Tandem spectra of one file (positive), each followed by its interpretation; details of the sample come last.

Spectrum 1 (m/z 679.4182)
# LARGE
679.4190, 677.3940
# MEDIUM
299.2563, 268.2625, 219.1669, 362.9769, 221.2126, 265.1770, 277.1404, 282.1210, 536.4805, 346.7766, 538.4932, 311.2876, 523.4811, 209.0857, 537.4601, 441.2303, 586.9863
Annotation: Ion formula C39H60NaO8+; adduct and structure open. This ion alone may not settle the call. tR 7.5 min.

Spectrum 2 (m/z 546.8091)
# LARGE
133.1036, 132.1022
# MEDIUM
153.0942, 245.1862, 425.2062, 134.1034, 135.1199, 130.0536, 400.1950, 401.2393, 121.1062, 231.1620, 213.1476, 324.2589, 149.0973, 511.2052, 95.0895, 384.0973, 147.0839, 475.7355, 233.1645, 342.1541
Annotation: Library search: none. No formula scored well. tR 7.8 min.

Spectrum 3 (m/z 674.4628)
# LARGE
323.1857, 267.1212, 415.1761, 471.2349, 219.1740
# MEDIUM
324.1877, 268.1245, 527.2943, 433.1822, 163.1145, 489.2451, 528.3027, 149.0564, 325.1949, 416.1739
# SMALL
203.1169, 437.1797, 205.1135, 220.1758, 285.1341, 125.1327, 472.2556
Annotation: [M+NH4]+ of C39H60O8, probably CC(C)(C)c1cc(CCC(=O)OCC(CO)(CO)COC(=O)CCc2cc(C(C)(C)C)c(O)c(C(C)(C)C)c2)cc(C(C)(C)C)c1O. Class: Benzene and substituted derivatives. Confidence 0.74. tR 7.5 min.
Fragment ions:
  125.1327 C9H17+
  219.1740 C15H23O+ (*Cc1cc(C(C)(C)C)c(O)c(C(C)(C)C)c1)
  267.1212 C14H19O5+
  285.1341 C14H21O6+
  323.1857 C18H27O5+
  325.1949 C25H25+
Candidates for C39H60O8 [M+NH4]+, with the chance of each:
  CC(C)(C)c1cc(CCC(=O)OCC(CO)(CO)COC(=O)CCc2cc(C(C)(C)C)c(O)c(C(C)(C)C)c2)cc(C(C)(C)C)c1O: 74%
  something else: 26%

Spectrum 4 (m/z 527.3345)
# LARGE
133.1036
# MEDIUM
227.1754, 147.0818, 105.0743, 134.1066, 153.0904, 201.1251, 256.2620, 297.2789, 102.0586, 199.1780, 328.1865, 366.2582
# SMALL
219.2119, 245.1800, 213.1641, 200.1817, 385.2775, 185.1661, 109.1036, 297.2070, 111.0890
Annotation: Best ion formula, uncertain: C32H47O6+. A better scan would help confirm this. Some main peaks are unassigned, so the spectrum may be mixed. tR 8.0 min.

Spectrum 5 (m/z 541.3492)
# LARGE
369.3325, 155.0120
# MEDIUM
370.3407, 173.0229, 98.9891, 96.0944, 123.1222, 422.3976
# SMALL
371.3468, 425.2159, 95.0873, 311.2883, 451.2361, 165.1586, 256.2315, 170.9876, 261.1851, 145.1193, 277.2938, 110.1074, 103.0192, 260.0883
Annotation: Tentatively the lipid LPG 20:0 (C26H53O9P, [M+H]+). Confidence 0.62. tR 7.6 min.

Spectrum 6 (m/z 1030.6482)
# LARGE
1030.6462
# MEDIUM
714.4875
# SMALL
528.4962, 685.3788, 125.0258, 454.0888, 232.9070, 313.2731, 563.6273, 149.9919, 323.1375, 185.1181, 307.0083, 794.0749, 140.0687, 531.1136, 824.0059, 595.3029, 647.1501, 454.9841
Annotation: [M+Na]+ of C51H89N7O13; probably Surfactin A, CC(C)CCCCCCCC1CC(=O)NC(CCC(=O)O)C(=O)NC(CC(C)C)C(=O)NC(CC(C)C)C(=O)NC(C(C)C)C(=O)NC(CC(=O)O)C(=O)NC(CC(C)C)C(=O)NC(CC(C)C)C(=O)O1 or a near isomer. A better scan would help confirm this. Confidence 0.76. tR 7.4 min.
Fragment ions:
  149.9919 C3HN3NaO3+
  185.1181 C10H17O3+
  1030.6462 C51H89N7NaO13+ precursor
Candidates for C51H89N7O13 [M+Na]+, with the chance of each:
  Surfactin A, CC(C)CCCCCCCC1CC(=O)NC(CCC(=O)O)C(=O)NC(CC(C)C)C(=O)NC(CC(C)C)C(=O)NC(C(C)C)C(=O)NC(CC(=O)O)C(=O)NC(CC(C)C)C(=O)NC(CC(C)C)C(=O)O1: 31%
  CCC(C)CCCCCCC1CC(=O)NC(CCC(=O)O)C(=O)NC(CC(C)C)C(=O)NC(CC(C)C)C(=O)NC(C(C)C)C(=O)NC(CC(=O)O)C(=O)NC(CC(C)C)C(=O)NC(CC(C)C)C(=O)O1: 7%
  Gageostatin C, CCC(C)CC(C)CCCC=CC(=O)NC(CCC(=O)O)C(=O)NC(CC(C)C)C(=O)NC(CC(C)C)C(=O)NC(C(=O)NC(CC(=O)O)C(=O)NC(CC(C)C)C(=O)NC(CC(C)C)C(=O)O)C(C)C: 3%
  something else: 59%

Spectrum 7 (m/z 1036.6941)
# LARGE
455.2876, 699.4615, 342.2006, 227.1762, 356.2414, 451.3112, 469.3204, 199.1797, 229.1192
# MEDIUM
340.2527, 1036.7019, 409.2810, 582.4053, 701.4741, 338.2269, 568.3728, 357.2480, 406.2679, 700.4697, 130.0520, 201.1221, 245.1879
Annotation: C53H94N7O13+; most likely C53H93N7O13 as [M+H]+. No structure assigned. Class: Peptidomimetics. Confidence 0.87. tR 7.7 min.
Fragment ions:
  227.1762 C12H23N2O2+
  245.1879 C12H25N2O3+
  338.2269 C14H32N3O6+
  340.2527 C20H30N5+
  1036.7019 C53H94N7O13+ precursor

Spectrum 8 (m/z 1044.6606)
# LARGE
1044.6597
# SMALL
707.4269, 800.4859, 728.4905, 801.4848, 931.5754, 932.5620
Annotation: [M+Na]+ of C52H91N7O13; probably Surfactin B, CC(C)CCCCCCCCC1CC(=O)NC(CCC(=O)O)C(=O)NC(CC(C)C)C(=O)NC(CC(C)C)C(=O)NC(C(C)C)C(=O)NC(CC(=O)O)C(=O)NC(CC(C)C)C(=O)NC(CC(C)C)C(=O)O1 or a near isomer. A better scan would help confirm this. Confidence 0.84. tR 7.6 min.
Candidates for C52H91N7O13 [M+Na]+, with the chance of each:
  Surfactin B, CC(C)CCCCCCCCC1CC(=O)NC(CCC(=O)O)C(=O)NC(CC(C)C)C(=O)NC(CC(C)C)C(=O)NC(C(C)C)C(=O)NC(CC(=O)O)C(=O)NC(CC(C)C)C(=O)NC(CC(C)C)C(=O)O1: 22%
  Surfactin, CCCCCCCCCCCC1CC(=O)NC(CCC(=O)O)C(=O)NC(CC(C)C)C(=O)NC(CC(C)C)C(=O)NC(C(C)C)C(=O)NC(CC(=O)O)C(=O)NC(CC(C)C)C(=O)NC(CC(C)C)C(=O)O1: 8%
  [Leu4]Surfactin, CC(C)CCCCCCCC1CC(=O)NC(CCC(=O)O)C(=O)NC(CC(C)C)C(=O)NC(CC(C)C)C(=O)NC(CC(C)C)C(=O)NC(CC(=O)O)C(=O)NC(CC(C)C)C(=O)NC(CC(C)C)C(=O)O1: 4%
  something else: 66%

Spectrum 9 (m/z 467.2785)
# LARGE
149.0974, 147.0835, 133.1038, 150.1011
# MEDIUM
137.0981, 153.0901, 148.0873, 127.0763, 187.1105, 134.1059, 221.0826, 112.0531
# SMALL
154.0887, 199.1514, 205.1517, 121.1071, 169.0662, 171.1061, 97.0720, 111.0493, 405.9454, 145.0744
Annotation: Best ion formula, uncertain: C29H39O5+. A better scan would help confirm this. Some main peaks are unassigned, so the spectrum may be mixed. tR 7.9 min.

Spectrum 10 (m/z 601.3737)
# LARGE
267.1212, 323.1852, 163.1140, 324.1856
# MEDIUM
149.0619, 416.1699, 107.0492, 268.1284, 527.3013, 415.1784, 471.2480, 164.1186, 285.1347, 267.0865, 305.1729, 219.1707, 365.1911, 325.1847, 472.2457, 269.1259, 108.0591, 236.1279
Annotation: C35H53O8+; most likely C35H52O8 as [M+H]+. No structure assigned. Confidence 0.76. tR 7.4 min.
Fragment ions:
  107.0492 C7H7O+
  267.0865 C13H15O6+
  267.1212 C14H19O5+
  285.1347 C14H21O6+
  305.1729 C18H25O4+
  323.1852 C18H27O5+
  325.1847 C14H29O8+
  415.1784 C23H27O7+
  527.3013 C31H43O7+ loss of C4H10O
Candidates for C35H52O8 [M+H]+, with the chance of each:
  CC(C)(C)c1cc(CCC(=O)OCC(CO)(CO)COC(=O)CCc2cc(C(C)(C)C)c(O)c(C(C)(C)C)c2)ccc1O (in silico): 12%
  something else: 88%

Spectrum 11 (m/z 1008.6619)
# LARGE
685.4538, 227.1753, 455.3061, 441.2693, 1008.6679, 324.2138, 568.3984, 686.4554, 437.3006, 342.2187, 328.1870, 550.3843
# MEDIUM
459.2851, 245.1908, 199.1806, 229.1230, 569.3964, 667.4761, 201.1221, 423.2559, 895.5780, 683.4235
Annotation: [M+H]+ of C51H89N7O13; probably Surfactin A, CC(C)CCCCCCCC1CC(=O)NC(CCC(=O)O)C(=O)NC(CC(C)C)C(=O)NC(CC(C)C)C(=O)NC(C(C)C)C(=O)NC(CC(=O)O)C(=O)NC(CC(C)C)C(=O)NC(CC(C)C)C(=O)O1 or a near isomer. Class: Peptidomimetics. Confidence 0.87. tR 7.4 min.
Fragment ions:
  199.1806 C11H23N2O+
  227.1753 C12H23N2O2+
  229.1230 C15H17O2+
  245.1908 C17H25O+
  342.2187 C20H28N3O2+
  1008.6679 C51H90N7O13+ precursor
Candidates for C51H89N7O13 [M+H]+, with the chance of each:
  Surfactin A, CC(C)CCCCCCCC1CC(=O)NC(CCC(=O)O)C(=O)NC(CC(C)C)C(=O)NC(CC(C)C)C(=O)NC(C(C)C)C(=O)NC(CC(=O)O)C(=O)NC(CC(C)C)C(=O)NC(CC(C)C)C(=O)O1: 13%
  CCC(C)CCCCCCC1CC(=O)NC(CCC(=O)O)C(=O)NC(CC(C)C)C(=O)NC(CC(C)C)C(=O)NC(C(C)C)C(=O)NC(CC(=O)O)C(=O)NC(CC(C)C)C(=O)NC(CC(C)C)C(=O)O1: 7%
  CCC(C)C1NC(=O)C(CC(C)C)NC(=O)C(CC(=O)O)NC(=O)C(C(C)C)NC(=O)C(CC(C)C)NC(=O)C(CC(C)C)NC(=O)C(CCC(=O)O)NC(=O)CC(CCCCCCCC(C)C)OC1=O: 5%
  something else: 75%

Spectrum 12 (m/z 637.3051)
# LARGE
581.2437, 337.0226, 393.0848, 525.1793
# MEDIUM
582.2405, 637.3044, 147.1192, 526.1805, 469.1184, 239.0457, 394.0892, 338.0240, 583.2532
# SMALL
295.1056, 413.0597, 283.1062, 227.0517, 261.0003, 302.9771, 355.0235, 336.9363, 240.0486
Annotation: Best ion formula, uncertain: C33H51O8P2+. Confidence 0.58. tR 7.5 min.
Fragment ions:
  393.0848 C15H23O8P2+
  469.1184 C21H27O8P2+
  525.1793 C25H35O8P2+
  581.2437 C29H43O8P2+ loss of C4H8
  637.3044 C33H51O8P2+ precursor
Candidates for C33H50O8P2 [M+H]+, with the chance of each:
  CC(C)(C)c1ccc(OP2(=O)OCC3(CO2)COP(=O)(Oc2ccc(C(C)(C)C)cc2C(C)(C)C)OC3)c(C(C)(C)C)c1: 47%
  something else: 53%

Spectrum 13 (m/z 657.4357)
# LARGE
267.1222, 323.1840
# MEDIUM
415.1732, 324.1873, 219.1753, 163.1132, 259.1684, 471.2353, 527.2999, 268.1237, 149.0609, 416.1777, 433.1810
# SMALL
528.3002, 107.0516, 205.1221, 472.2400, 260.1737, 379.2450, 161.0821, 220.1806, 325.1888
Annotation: [M+H]+ of C39H60O8; best candidate, uncertain: CC(C)(C)c1cc(CCC(=O)OCC(CO)(CO)COC(=O)CCc2cc(C(C)(C)C)c(O)c(C(C)(C)C)c2)cc(C(C)(C)C)c1O. Confidence 0.65. tR 7.4 min.
Fragment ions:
  149.0609 C9H9O2+
  163.1132 C11H15O+
  219.1753 C15H23O+
  259.1684 C17H23O2+
  267.1222 C14H19O5+
  323.1840 C18H27O5+
  415.1732 C23H27O7+
  471.2353 C27H35O7+
  527.2999 C31H43O7+
Candidates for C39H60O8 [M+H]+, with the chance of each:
  CC(C)(C)c1cc(CCC(=O)OCC(CO)(CO)COC(=O)CCc2cc(C(C)(C)C)c(O)c(C(C)(C)C)c2)cc(C(C)(C)C)c1O: 65%
  CC(C)(C)c1cc(CCC(=O)OCC(C)(COC(=O)CCc2cc(C(C)(C)C)c(O)c(C(C)(C)C)c2)C(O)O)cc(C(C)(C)C)c1O: 7%
  something else: 28%

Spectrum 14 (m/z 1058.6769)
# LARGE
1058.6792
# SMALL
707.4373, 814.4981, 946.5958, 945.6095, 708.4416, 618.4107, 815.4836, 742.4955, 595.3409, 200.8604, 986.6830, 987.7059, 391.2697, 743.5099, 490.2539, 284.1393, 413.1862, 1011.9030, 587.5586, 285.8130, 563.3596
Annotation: Best ion formula, uncertain: C53H93N7NaO13+. Confidence 0.55. tR 7.8 min.

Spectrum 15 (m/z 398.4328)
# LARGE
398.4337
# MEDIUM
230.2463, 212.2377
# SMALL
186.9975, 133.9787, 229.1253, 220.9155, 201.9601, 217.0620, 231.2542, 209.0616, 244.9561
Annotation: Best ion formula, uncertain: C26H56NO+. A better scan would help confirm this. tR 7.7 min.

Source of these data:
Organism: Bacillus subtilis
Instrument: maXis
Sample metadata: genotype: morphotype ML; strain: EA-CB0015
Dataset: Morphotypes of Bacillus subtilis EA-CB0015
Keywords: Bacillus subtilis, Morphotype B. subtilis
